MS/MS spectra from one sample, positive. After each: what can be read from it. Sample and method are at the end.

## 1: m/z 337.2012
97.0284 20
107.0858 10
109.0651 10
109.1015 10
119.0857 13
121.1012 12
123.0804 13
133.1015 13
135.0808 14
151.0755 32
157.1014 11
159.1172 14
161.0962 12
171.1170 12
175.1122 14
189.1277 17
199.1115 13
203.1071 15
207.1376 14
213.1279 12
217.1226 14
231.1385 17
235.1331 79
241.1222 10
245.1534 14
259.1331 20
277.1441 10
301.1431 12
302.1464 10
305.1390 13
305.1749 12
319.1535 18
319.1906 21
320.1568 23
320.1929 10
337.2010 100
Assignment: Composition C19H29O5+; not identified further. This scan alone may not settle the call. (p = 0.97). Elutes at 7.9 min.
Peak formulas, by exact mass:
  97.0284 = C5H5O2+
  107.0858 = C8H11+
  109.0651 = C7H9O+
  109.1015 = C8H13+
  119.0857 = C9H11+
  121.1012 = C9H13+
  123.0804 = C8H11O+
  133.1015 = C10H13+
  135.0808 = C9H11O+
  151.0755 = C9H11O2+ (loss of C10H18O3)
  157.1014 = C12H13+ (loss of C7H16O5)
  159.1172 = C12H15+ (loss of C7H14O5)
  161.0962 = C11H13O+ (loss of C8H16O4)
  171.1170 = C13H15+ (loss of C6H14O5)
  175.1122 = C12H15O+ (loss of C7H14O4)
  189.1277 = C13H17O+ (loss of C6H12O4)
  203.1071 = C13H15O2+ (loss of C6H14O3)
  207.1376 = C13H19O2+ (loss of C6H10O3)
  217.1226 = C14H17O2+ (loss of C5H12O3)
  231.1385 = C15H19O2+ (loss of C4H10O3)
  235.1331 = C14H19O3+ (loss of C5H10O2)
  241.1222 = C16H17O2+ (loss of C3H12O3)
  245.1534 = C16H21O2+ (loss of C3H8O3)
  259.1331 = C16H19O3+ (loss of C3H10O2)
  277.1441 = C16H21O4+ (loss of C3H8O)
  305.1749 = C18H25O4+ (loss of CH4O)
  319.1906 = C19H27O4+ (loss of H2O)
  337.2010 = C19H29O5+ (precursor)

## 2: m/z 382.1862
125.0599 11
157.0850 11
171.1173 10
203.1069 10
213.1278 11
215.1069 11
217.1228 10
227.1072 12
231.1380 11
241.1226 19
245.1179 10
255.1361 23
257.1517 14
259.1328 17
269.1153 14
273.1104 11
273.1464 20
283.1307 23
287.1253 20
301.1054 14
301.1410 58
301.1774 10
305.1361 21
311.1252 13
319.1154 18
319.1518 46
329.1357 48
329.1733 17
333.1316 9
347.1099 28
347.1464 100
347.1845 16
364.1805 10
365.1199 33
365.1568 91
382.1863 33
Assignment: Composition C19H28NO7+; not identified further. Another ion of the same compound would help confirm this. Elutes at 5.4 min.

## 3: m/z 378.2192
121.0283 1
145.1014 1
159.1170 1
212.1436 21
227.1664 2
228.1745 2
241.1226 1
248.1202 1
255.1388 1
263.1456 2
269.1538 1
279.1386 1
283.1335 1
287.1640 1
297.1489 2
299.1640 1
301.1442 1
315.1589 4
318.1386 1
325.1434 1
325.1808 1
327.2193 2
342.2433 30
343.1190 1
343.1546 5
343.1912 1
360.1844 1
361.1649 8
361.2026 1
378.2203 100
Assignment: Precursor loses HCl to 342.2433. Tentative formulas, best first: C22H33ClNO2+ 0.18. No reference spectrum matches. Elutes at 6.9 min.

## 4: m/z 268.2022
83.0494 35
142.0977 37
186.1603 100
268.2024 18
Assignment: Best ion formula, uncertain: C14H26N3O2+. (p = 0.88). Elutes at 7.4 min.
Peak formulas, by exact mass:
  83.0494 = C5H7O+ (loss of C9H19N3O)
  142.0977 = C6H12N3O+ (loss of C8H14O)
  186.1603 = C9H20N3O+ (loss of C5H6O)
  268.2024 = C14H26N3O2+ (precursor)

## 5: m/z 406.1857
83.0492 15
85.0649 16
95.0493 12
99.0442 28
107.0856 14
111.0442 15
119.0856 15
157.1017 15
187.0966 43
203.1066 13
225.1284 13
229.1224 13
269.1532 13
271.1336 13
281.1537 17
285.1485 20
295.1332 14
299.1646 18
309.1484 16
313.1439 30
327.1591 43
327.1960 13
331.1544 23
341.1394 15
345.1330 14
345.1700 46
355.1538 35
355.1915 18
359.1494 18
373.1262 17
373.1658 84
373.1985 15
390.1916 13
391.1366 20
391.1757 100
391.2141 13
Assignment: Likely metal adduct ion. (p = 0.50). Elutes at 6.7 min.

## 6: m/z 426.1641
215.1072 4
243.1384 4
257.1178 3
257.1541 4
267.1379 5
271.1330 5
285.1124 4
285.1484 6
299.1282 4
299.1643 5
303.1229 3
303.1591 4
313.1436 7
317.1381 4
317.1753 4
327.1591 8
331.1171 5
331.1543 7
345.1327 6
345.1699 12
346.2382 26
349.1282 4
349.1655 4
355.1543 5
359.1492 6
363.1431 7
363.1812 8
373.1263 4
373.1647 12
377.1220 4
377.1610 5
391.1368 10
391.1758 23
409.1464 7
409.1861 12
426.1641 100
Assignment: Formula: undetermined. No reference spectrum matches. Elutes at 6.1 min.

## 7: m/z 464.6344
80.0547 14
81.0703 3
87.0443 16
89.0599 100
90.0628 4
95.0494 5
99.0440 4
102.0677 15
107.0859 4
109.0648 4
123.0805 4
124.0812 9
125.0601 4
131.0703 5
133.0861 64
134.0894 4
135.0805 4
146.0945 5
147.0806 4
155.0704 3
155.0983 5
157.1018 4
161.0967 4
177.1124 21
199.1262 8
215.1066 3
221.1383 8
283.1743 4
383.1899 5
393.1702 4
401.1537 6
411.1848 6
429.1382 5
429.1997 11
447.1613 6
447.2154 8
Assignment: Low-mass fragments fit 133.0861 C6H13O3+, 95.0494 C6H7O+, 89.0599 C4H9O2+, 87.0443 C4H7O2+. Formula: undetermined. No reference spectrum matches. Elutes at 5.9 min.

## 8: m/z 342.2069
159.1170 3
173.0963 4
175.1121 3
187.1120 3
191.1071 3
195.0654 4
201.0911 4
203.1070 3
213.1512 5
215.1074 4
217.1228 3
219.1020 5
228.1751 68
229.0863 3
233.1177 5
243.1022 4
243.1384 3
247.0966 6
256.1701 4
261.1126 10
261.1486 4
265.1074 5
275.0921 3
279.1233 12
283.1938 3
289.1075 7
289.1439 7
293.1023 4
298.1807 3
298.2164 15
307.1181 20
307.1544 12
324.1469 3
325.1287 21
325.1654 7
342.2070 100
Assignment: Best ion formula, uncertain: C21H28NO3+. Elutes at 4.9 min.

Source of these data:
Source given for the study: Ocean Environmental Samples
Mass spectrometer: Q Exactive
Method: Q Exactive LC-MS
Dataset: 220420 PlumesBlooms EnvMetabOrbi
